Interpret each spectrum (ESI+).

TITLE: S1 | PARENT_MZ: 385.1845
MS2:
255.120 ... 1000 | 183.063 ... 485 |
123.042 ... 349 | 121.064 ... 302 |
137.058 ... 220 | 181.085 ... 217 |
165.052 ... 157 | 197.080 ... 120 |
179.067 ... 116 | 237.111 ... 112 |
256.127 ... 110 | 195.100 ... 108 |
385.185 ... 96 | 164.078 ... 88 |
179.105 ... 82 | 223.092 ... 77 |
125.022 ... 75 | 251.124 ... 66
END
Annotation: Best ion formula, uncertain: C17H30NaO8+. Confidence 0.60. Retention 527 s.
Fragment ions: 385.185 C17H30NaO8+ (precursor); 255.120 C11H20NaO5+; 251.124 C12H20NaO4+; 223.092 C10H16NaO4+; 183.063 C7H12NaO4+; 179.105 C9H16NaO2+; 179.067 C8H12NaO3+; 165.052 C7H10NaO3+; 125.022 C4H6NaO3+; 121.064 C8H9O+

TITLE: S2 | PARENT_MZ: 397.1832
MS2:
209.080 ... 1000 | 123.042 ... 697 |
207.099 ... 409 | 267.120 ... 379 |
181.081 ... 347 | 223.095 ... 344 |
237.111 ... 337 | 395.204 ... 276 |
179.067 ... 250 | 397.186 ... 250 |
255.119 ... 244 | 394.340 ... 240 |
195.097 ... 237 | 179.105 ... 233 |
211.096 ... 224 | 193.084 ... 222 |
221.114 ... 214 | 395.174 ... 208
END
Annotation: Best ion formula, uncertain: C20H29O8+. This scan alone may not settle the call. Some main peaks are unassigned, so the spectrum may be mixed. Retention 538 s.

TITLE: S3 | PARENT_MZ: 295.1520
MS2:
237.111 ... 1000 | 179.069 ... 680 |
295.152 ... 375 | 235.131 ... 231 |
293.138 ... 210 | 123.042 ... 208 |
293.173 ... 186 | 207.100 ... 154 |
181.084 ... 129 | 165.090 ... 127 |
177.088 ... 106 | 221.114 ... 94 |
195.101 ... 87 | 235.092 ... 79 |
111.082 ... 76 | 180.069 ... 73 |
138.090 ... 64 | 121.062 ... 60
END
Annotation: Best ion formula, uncertain: C14H24NaO5+. Confidence 0.80. Retention 540 s.
Structure candidates for C14H24O5 [M+Na]+, most likely first: 1,2-bis[(4S)-2,2-dimethyl-1,3-dioxolan-4-yl]but-3-en-2-ol, C=CC(O)(CC1COC(C)(C)O1)C1COC(C)(C)O1 0.16; not listed 0.84
Fragment ions: 295.152 C14H24NaO5+ (precursor); 235.131 C12H20NaO3+; 235.092 C11H16NaO4+; 221.114 C11H18NaO3+; 179.069 C8H12NaO3+; 177.088 C9H14NaO2+; 165.090 C10H13O2+; 121.062 C6H10NaO+

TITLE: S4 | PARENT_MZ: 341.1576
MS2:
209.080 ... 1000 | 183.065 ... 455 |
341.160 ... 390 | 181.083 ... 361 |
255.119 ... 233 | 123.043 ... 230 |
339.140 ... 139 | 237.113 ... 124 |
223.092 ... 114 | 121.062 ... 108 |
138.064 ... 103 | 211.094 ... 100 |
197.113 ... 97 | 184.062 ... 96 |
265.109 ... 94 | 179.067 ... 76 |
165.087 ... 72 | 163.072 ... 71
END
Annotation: Best ion formula, uncertain: C15H26NaO7+. This spectrum alone may not be enough to confirm it. Confidence 0.67. Retention 542 s.
Fragment ions: 341.160 C15H26NaO7+ (precursor); 255.119 C11H20NaO5+; 223.092 C10H16NaO4+; 211.094 C9H16NaO4+; 197.113 C9H18NaO3+; 183.065 C9H11O4+; 179.067 C8H12NaO3+; 163.072 C8H12NaO2+; 121.062 C6H10NaO+

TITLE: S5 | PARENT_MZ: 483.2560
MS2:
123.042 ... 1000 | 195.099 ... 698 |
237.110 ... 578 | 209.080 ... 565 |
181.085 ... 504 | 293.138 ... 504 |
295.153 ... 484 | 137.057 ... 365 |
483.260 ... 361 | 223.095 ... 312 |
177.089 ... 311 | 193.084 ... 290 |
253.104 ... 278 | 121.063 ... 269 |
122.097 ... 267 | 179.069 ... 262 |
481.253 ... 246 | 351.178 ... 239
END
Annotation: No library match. No formula scored well. Fragments with one fitting formula: 122.097 C8H12N+. Retention 544 s.

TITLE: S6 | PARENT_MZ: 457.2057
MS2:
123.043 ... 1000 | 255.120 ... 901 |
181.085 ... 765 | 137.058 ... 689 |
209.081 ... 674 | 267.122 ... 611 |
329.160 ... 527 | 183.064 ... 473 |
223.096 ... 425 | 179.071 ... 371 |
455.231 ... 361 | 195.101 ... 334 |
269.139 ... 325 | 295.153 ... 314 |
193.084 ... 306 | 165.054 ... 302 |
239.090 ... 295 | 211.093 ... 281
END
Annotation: Ion C20H34NaO10+, likely [M+Na]+ of C20H34O10; structure open. This scan alone may not settle the call. Confidence 0.79. Retention 546 s.
Fragment ions: 329.160 C16H25O7+; 269.139 C14H21O5+; 267.122 C14H19O5+; 255.120 C11H20NaO5+; 223.096 C12H15O4+; 211.093 C9H16NaO4+; 193.084 C9H14NaO3+; 179.071 C10H11O3+; 165.054 C9H9O3+

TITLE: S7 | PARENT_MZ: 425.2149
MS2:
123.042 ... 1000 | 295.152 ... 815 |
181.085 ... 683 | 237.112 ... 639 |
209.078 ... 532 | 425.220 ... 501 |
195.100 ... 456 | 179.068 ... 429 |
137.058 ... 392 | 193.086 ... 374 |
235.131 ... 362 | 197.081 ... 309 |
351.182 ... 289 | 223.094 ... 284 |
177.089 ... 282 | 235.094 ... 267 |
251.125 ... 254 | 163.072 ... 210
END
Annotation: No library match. Candidate ion formulas, none certain: C20H34NaO8+, score 0.16. Retention 550 s.

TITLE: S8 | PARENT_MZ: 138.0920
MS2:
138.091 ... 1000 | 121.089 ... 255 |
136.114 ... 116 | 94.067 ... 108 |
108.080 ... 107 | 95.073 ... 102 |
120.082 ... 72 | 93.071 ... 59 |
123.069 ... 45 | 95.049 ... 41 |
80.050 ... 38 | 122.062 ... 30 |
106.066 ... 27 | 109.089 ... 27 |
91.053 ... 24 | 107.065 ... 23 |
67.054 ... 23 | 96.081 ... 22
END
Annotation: Ion C8H12NO+, likely [M+H]+ of C8H11NO; structure open. Confidence 0.89. Retention 550 s.
Fragment ions: 138.091 C8H12NO+ (precursor); 121.089 C8H11N+•; 108.080 C7H10N+; 96.081 C6H10N+; 95.049 C6H7O+; 91.053 C7H7+; 80.050 C5H6N+; 67.054 C5H7+

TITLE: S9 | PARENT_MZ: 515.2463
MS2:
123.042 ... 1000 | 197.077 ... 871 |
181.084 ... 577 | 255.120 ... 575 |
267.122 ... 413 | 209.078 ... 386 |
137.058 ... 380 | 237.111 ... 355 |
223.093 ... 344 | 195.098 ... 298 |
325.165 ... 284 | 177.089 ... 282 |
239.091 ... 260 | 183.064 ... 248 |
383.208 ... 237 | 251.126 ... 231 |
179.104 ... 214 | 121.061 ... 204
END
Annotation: Best ion formula, uncertain: C23H40NaO11+. This scan alone may not settle the call. Confidence 0.70. Retention 552 s.
Fragment ions: 383.208 C20H31O7+; 325.165 C17H25O6+; 267.122 C14H19O5+; 255.120 C11H20NaO5+; 239.091 C12H15O5+; 223.093 C10H16NaO4+; 179.104 C9H16NaO2+

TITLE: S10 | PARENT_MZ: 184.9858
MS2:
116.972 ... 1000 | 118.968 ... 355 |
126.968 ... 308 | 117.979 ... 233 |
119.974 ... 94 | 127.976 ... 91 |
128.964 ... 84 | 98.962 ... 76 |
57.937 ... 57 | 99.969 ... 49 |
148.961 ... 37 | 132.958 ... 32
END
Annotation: Reads as inorganic or metal-containing ion. Confidence 0.80. Retention 559 s.

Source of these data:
Instrument: impact HD
Run type: blank
Title: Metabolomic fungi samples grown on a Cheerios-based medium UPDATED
Tags: Metabolomic, fungi, Microbes, Cheerios
